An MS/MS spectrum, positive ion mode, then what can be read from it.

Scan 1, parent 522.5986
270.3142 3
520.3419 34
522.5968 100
The ion is C36H76N+. A better scan would help confirm this. RT 688 s.

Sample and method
Organism or sample type: Mus musculus
Instrument: impact
Study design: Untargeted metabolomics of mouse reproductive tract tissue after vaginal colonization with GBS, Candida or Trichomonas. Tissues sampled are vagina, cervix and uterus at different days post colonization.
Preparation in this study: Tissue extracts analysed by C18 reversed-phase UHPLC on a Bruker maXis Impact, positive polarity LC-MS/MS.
Material: cervix
Method: C18 RP-UHPLC positive maXis Impact
